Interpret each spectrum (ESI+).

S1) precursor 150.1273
major (>30%)	150.1287 [C10H16N+ (precursor)]; 122.0963 [C8H12N+ (loss of C2H4)]
moderate (10-30%)	123.1004; 121.0887 [C8H11N+•]; 80.0580; 45.0338
minor (<10%)	135.1052; 107.0713; 92.0482; 73.9212
Ion formula C10H16N+; adduct and structure open. This scan alone may not settle the call. It comes off at 27.6 min.

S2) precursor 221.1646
major (>30%)	91.0542 [C7H7+]
moderate (10-30%)	130.0892; 129.1017 [C6H13N2O+ (loss of C7H8)]
minor (<10%)	151.1088; 131.0874; 121.0898; 108.0802 [C7H10N+]; 92.0617; 85.0839; 81.0682
Best ion formula, uncertain: C13H21N2O+. This scan alone may not settle the call. It comes off at 27.3 min.

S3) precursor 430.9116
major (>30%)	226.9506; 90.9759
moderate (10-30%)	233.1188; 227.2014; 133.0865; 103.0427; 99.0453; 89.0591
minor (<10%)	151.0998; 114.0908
Fragments with one fitting formula: 133.0865 C6H13O3+, 89.0591 C4H9O2+. It comes off at 27.6 min.

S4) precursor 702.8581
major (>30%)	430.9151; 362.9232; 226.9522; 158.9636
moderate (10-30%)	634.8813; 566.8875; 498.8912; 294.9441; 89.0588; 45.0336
Reads as salt cluster ion (C10H6O16F6Na9+). It comes off at 27.6 min.

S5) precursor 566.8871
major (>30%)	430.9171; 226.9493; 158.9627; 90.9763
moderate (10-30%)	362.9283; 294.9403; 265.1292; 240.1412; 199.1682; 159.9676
Reads as inorganic or metal-containing ion. It comes off at 27.6 min.

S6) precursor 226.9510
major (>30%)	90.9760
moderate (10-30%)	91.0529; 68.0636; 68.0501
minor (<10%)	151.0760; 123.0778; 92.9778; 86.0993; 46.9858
Unknown. It comes off at 27.6 min.

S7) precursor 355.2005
major (>30%)	91.0541 [C7H7+]; 86.0965 [C5H12N+]
moderate (10-30%)	355.2023 [C21H27N2O3+ (precursor)]; 263.1387 [C14H19N2O3+ (loss of C7H8)]; 84.0800 [C5H10N+]
minor (<10%)	247.1447 [C14H19N2O2+]; 112.0750; 92.0583
Best ion formula, uncertain: C21H27N2O3+. This spectrum alone may not be enough to confirm it. It comes off at 27.6 min.

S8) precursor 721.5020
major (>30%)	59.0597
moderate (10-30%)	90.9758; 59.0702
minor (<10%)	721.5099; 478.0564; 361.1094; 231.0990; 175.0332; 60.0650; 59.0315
Fragments with one fitting formula: 59.0597 C2H7N2+. It comes off at 27.5 min.

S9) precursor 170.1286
major (>30%)	111.0912 [C6H11N2+ (loss of C2H5NO)]; 68.0492 [C4H6N+]
moderate (10-30%)	113.0750; 107.0858; 105.0139; 71.0682; 70.0673; 67.0534 [C5H7+]; 60.0430; 59.0604 [C2H7N2+]
Best ion formula, uncertain: C8H16N3O+. It comes off at 27.5 min.

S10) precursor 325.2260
major (>30%)	233.1675; 98.9833; 91.0546 [C7H7+ benzyl/tropylium]; 86.0967 [C5H12N+]; 84.0812 [C5H10N+]
moderate (10-30%)	325.2290 [C21H29N2O+ (precursor)]; 281.3005; 174.9929; 148.1141; 87.0984
[M]+ of C21H29N2O, probably Denatonium, CC[N+](CC)(CC(=O)Nc1c(C)cccc1C)Cc1ccccc1. This scan alone may not settle the call. It comes off at 27.4 min.
Candidates for C21H29N2O [M]+, with the chance of each: 0.84 Denatonium, CC[N+](CC)(CC(=O)Nc1c(C)cccc1C)Cc1ccccc1; 0.16 none of these

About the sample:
MS platform: Bruker Daltonics maXis series
Run type: pooled QC
Method: diluted 1:10 injection, positive mode
Title: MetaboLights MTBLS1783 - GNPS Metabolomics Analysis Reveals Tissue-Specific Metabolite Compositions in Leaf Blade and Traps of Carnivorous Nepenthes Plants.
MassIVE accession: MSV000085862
